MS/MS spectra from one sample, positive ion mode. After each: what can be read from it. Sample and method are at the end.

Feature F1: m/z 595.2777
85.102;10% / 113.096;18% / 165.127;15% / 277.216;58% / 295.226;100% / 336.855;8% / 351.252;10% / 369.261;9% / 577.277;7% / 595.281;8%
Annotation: Ranked ion formulas (unconfirmed): C27H47O12S+ 0.21. Fragments with one fitting formula: 85.102 C6H13+. RT = 6.9 min

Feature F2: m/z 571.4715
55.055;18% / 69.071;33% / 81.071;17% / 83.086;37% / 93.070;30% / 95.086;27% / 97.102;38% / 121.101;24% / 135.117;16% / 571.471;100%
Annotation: Ion formula probably C37H63O4+. RT = 6.9 min.
Annotated peaks: 55.055 = C4H7+ | 69.071 = C5H9+ | 81.071 = C6H9+ | 83.086 = C6H11+ | 93.070 = C7H9+ | 95.086 = C7H11+ | 97.102 = C7H13+ | 121.101 = C9H13+ | 135.117 = C10H15+ | 571.471 = precursor

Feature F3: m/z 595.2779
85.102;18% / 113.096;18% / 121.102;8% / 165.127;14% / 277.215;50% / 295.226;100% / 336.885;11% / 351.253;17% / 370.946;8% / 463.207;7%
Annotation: Fragments with one fitting formula: 121.102 C9H13+, 85.102 C6H13+. RT = 6.9 min

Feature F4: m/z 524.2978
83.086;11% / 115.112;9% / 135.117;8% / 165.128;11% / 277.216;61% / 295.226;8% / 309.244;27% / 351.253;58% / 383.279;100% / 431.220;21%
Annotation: Ion formula probably C24H47NO9P+. Class: Glycerophospholipids. RT = 6.9 min.
Annotated peaks: 83.086 = C6H11+ | 115.112 = C7H15O+ | 135.117 = C10H15+ | 165.128 = C11H17O+ | 277.216 = C18H29O2+ | 295.226 = C18H31O3+ | 309.244 = C19H33O3+ | 351.253 = C21H35O4+ | 383.279 = C22H39O5+ | 431.220 = C21H36O7P+ (loss of C3H11NO2)

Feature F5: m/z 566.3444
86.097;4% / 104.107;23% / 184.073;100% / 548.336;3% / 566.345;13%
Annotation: A weak lead: PC 19:1;O, C27H52NO9P, [M+H]+. RT = 7.0 min.
Annotated peaks: 86.097 = C5H12N+ | 104.107 = C5H14NO+ | 184.073 = C5H15NO4P+ | 566.345 = precursor

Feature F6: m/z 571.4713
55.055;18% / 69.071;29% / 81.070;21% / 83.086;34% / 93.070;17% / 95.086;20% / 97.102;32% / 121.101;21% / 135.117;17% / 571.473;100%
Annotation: Ion formula probably C37H63O4+. RT = 7.0 min.
Annotated peaks: 55.055 = C4H7+ | 69.071 = C5H9+ | 81.070 = C6H9+ | 83.086 = C6H11+ | 93.070 = C7H9+ | 95.086 = C7H11+ | 97.102 = C7H13+ | 121.101 = C9H13+ | 135.117 = C10H15+ | 571.473 = precursor

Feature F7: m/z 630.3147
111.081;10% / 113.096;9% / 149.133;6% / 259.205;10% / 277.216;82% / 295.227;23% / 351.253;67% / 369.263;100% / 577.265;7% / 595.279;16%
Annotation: Ranked ion formulas (unconfirmed): C30H48NO13+ 0.17. Neutral losses: H2O + NH3 to 595.279. Fragments with one fitting formula: 149.133 C11H17+. RT = 7.0 min

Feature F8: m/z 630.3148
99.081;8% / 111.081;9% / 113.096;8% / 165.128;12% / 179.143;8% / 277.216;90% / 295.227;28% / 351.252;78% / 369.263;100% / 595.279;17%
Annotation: Neutral losses: H2O + NH3 to 595.279. Fragments with one fitting formula: 111.081 C7H11O+, 99.081 C6H11O+. RT = 7.0 min

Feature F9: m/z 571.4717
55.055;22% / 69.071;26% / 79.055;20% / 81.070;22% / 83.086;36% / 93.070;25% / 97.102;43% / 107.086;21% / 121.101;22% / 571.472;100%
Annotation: Ion formula probably C37H63O4+. RT = 7.0 min.
Annotated peaks: 55.055 = C4H7+ | 69.071 = C5H9+ | 79.055 = C6H7+ | 81.070 = C6H9+ | 83.086 = C6H11+ | 93.070 = C7H9+ | 97.102 = C7H13+ | 107.086 = C8H11+ | 121.101 = C9H13+ | 571.472 = precursor

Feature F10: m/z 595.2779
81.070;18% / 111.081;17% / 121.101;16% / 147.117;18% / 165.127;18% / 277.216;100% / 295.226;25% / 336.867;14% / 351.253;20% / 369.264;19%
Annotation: Ranked ion formulas (unconfirmed): C27H47O12S+ 0.63. Top candidate: [M+H]+ of C27H46O12S. Assuming C27H47O12S+: main product ions: 351.253 C21H35O4+, 295.226 C18H31O3+, 277.216 C18H29O2+, 165.127 C11H17O+, 147.117 C11H15+, 121.101 C9H13+, 111.081 C7H11O+, 81.070 C6H9+. RT = 7.1 min

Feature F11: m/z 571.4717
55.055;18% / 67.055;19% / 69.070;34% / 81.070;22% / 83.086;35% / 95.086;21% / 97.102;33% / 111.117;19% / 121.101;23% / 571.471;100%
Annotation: Ion formula probably C37H63O4+. RT = 7.1 min.
Annotated peaks: 55.055 = C4H7+ | 67.055 = C5H7+ | 69.070 = C5H9+ | 81.070 = C6H9+ | 83.086 = C6H11+ | 95.086 = C7H11+ | 97.102 = C7H13+ | 111.117 = C8H15+ | 121.101 = C9H13+ | 571.471 = precursor

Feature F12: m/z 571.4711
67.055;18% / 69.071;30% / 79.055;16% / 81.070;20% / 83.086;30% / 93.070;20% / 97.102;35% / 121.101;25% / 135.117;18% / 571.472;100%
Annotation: Ion formula probably C37H63O4+. RT = 7.1 min.
Annotated peaks: 67.055 = C5H7+ | 69.071 = C5H9+ | 79.055 = C6H7+ | 81.070 = C6H9+ | 83.086 = C6H11+ | 93.070 = C7H9+ | 97.102 = C7H13+ | 121.101 = C9H13+ | 135.117 = C10H15+ | 571.472 = precursor

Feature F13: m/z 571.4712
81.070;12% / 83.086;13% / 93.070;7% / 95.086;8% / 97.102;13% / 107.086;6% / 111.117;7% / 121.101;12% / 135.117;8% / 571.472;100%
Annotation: Ion formula probably C37H63O4+. RT = 7.1 min.
Annotated peaks: 81.070 = C6H9+ | 83.086 = C6H11+ | 93.070 = C7H9+ | 95.086 = C7H11+ | 97.102 = C7H13+ | 107.086 = C8H11+ | 111.117 = C8H15+ | 121.101 = C9H13+ | 135.117 = C10H15+ | 571.472 = precursor

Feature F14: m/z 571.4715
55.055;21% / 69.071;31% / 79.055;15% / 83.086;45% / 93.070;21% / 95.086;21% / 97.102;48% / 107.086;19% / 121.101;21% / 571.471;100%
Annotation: Ion formula probably C37H63O4+. RT = 7.1 min.
Annotated peaks: 55.055 = C4H7+ | 69.071 = C5H9+ | 79.055 = C6H7+ | 83.086 = C6H11+ | 93.070 = C7H9+ | 95.086 = C7H11+ | 97.102 = C7H13+ | 107.086 = C8H11+ | 121.101 = C9H13+ | 571.471 = precursor

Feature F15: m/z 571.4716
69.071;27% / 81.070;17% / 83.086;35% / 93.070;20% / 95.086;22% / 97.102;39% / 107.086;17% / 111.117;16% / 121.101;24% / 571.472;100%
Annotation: Ion formula probably C37H63O4+. RT = 7.1 min.
Annotated peaks: 69.071 = C5H9+ | 81.070 = C6H9+ | 83.086 = C6H11+ | 93.070 = C7H9+ | 95.086 = C7H11+ | 97.102 = C7H13+ | 107.086 = C8H11+ | 111.117 = C8H15+ | 121.101 = C9H13+ | 571.472 = precursor

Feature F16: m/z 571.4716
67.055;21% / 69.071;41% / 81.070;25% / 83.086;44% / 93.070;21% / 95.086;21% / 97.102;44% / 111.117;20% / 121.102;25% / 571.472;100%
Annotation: Ion formula probably C37H63O4+. RT = 7.2 min.
Annotated peaks: 67.055 = C5H7+ | 69.071 = C5H9+ | 81.070 = C6H9+ | 83.086 = C6H11+ | 93.070 = C7H9+ | 95.086 = C7H11+ | 97.102 = C7H13+ | 111.117 = C8H15+ | 121.102 = C9H13+ | 571.472 = precursor

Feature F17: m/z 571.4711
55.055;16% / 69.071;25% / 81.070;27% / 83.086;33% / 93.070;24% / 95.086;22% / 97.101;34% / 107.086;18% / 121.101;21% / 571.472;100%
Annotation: Ion formula probably C37H63O4+. RT = 7.2 min.
Annotated peaks: 55.055 = C4H7+ | 69.071 = C5H9+ | 81.070 = C6H9+ | 83.086 = C6H11+ | 93.070 = C7H9+ | 95.086 = C7H11+ | 97.101 = C7H13+ | 107.086 = C8H11+ | 121.101 = C9H13+ | 571.472 = precursor

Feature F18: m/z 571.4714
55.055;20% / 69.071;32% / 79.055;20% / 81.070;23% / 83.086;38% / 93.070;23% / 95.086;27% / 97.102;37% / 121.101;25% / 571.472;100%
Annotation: Ion formula probably C37H63O4+. RT = 7.2 min.
Annotated peaks: 55.055 = C4H7+ | 69.071 = C5H9+ | 79.055 = C6H7+ | 81.070 = C6H9+ | 83.086 = C6H11+ | 93.070 = C7H9+ | 95.086 = C7H11+ | 97.102 = C7H13+ | 121.101 = C9H13+ | 571.472 = precursor

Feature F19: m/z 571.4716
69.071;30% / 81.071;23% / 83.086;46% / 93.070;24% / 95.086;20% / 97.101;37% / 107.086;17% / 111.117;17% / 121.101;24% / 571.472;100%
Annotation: Ion formula probably C37H63O4+. RT = 7.2 min.
Annotated peaks: 69.071 = C5H9+ | 81.071 = C6H9+ | 83.086 = C6H11+ | 93.070 = C7H9+ | 95.086 = C7H11+ | 97.101 = C7H13+ | 107.086 = C8H11+ | 111.117 = C8H15+ | 121.101 = C9H13+ | 571.472 = precursor

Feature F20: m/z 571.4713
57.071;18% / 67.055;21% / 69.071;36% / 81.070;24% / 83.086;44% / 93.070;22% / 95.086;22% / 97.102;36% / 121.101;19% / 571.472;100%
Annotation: Ion formula probably C37H63O4+. RT = 7.3 min.
Annotated peaks: 57.071 = C4H9+ | 67.055 = C5H7+ | 69.071 = C5H9+ | 81.070 = C6H9+ | 83.086 = C6H11+ | 93.070 = C7H9+ | 95.086 = C7H11+ | 97.102 = C7H13+ | 121.101 = C9H13+ | 571.472 = precursor

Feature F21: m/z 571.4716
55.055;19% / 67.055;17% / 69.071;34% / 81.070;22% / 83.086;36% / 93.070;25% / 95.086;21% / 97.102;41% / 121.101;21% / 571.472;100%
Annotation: Ion formula probably C37H63O4+. RT = 7.3 min.
Annotated peaks: 55.055 = C4H7+ | 67.055 = C5H7+ | 69.071 = C5H9+ | 81.070 = C6H9+ | 83.086 = C6H11+ | 93.070 = C7H9+ | 95.086 = C7H11+ | 97.102 = C7H13+ | 121.101 = C9H13+ | 571.472 = precursor

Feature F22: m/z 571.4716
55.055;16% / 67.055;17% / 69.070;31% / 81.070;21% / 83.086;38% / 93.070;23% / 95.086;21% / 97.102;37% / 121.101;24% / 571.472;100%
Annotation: Ion formula probably C37H63O4+. RT = 7.3 min.
Annotated peaks: 55.055 = C4H7+ | 67.055 = C5H7+ | 69.070 = C5H9+ | 81.070 = C6H9+ | 83.086 = C6H11+ | 93.070 = C7H9+ | 95.086 = C7H11+ | 97.102 = C7H13+ | 121.101 = C9H13+ | 571.472 = precursor

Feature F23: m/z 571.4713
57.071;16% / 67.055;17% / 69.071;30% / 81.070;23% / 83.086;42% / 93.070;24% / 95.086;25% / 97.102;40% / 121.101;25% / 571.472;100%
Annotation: Ion formula probably C37H63O4+. RT = 7.3 min.
Annotated peaks: 57.071 = C4H9+ | 67.055 = C5H7+ | 69.071 = C5H9+ | 81.070 = C6H9+ | 83.086 = C6H11+ | 93.070 = C7H9+ | 95.086 = C7H11+ | 97.102 = C7H13+ | 121.101 = C9H13+ | 571.472 = precursor

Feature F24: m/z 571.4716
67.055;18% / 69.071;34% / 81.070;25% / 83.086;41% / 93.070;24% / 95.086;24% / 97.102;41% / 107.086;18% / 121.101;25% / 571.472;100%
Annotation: Ion formula probably C37H63O4+. RT = 7.3 min.
Annotated peaks: 67.055 = C5H7+ | 69.071 = C5H9+ | 81.070 = C6H9+ | 83.086 = C6H11+ | 93.070 = C7H9+ | 95.086 = C7H11+ | 97.102 = C7H13+ | 107.086 = C8H11+ | 121.101 = C9H13+ | 571.472 = precursor

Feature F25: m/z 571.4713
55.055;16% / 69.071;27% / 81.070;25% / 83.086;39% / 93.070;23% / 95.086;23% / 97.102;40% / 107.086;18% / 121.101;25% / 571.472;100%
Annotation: Ion formula probably C37H63O4+. RT = 7.4 min.
Annotated peaks: 55.055 = C4H7+ | 69.071 = C5H9+ | 81.070 = C6H9+ | 83.086 = C6H11+ | 93.070 = C7H9+ | 95.086 = C7H11+ | 97.102 = C7H13+ | 107.086 = C8H11+ | 121.101 = C9H13+ | 571.472 = precursor

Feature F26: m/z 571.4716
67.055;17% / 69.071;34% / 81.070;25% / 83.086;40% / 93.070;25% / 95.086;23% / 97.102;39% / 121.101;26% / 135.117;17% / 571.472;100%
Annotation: Ion formula probably C37H63O4+. RT = 7.4 min.
Annotated peaks: 67.055 = C5H7+ | 69.071 = C5H9+ | 81.070 = C6H9+ | 83.086 = C6H11+ | 93.070 = C7H9+ | 95.086 = C7H11+ | 97.102 = C7H13+ | 121.101 = C9H13+ | 135.117 = C10H15+ | 571.472 = precursor

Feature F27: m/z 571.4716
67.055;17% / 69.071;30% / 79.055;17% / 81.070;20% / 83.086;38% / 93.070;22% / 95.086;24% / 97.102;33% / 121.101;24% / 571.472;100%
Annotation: Ion formula probably C37H63O4+. RT = 7.4 min.
Annotated peaks: 67.055 = C5H7+ | 69.071 = C5H9+ | 79.055 = C6H7+ | 81.070 = C6H9+ | 83.086 = C6H11+ | 93.070 = C7H9+ | 95.086 = C7H11+ | 97.102 = C7H13+ | 121.101 = C9H13+ | 571.472 = precursor

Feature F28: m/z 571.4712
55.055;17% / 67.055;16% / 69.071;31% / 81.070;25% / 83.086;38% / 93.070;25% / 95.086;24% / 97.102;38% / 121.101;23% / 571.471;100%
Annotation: Ion formula probably C37H63O4+. RT = 7.4 min.
Annotated peaks: 55.055 = C4H7+ | 67.055 = C5H7+ | 69.071 = C5H9+ | 81.070 = C6H9+ | 83.086 = C6H11+ | 93.070 = C7H9+ | 95.086 = C7H11+ | 97.102 = C7H13+ | 121.101 = C9H13+ | 571.471 = precursor

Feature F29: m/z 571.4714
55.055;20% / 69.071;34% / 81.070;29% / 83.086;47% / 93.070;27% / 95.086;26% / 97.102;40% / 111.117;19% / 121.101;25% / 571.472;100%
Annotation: Ion formula probably C37H63O4+. RT = 7.4 min.
Annotated peaks: 55.055 = C4H7+ | 69.071 = C5H9+ | 81.070 = C6H9+ | 83.086 = C6H11+ | 93.070 = C7H9+ | 95.086 = C7H11+ | 97.102 = C7H13+ | 111.117 = C8H15+ | 121.101 = C9H13+ | 571.472 = precursor

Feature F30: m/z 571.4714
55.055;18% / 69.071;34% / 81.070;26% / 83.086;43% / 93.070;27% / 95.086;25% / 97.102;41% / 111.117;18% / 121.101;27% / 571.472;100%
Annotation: Ion formula probably C37H63O4+. RT = 7.5 min.
Annotated peaks: 55.055 = C4H7+ | 69.071 = C5H9+ | 81.070 = C6H9+ | 83.086 = C6H11+ | 93.070 = C7H9+ | 95.086 = C7H11+ | 97.102 = C7H13+ | 111.117 = C8H15+ | 121.101 = C9H13+ | 571.472 = precursor

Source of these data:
Organism: Chamaedorea metallica
Instrument: Orbitrap Fusion
Material: leaf
Setting: botanical garden, adult live plants
Data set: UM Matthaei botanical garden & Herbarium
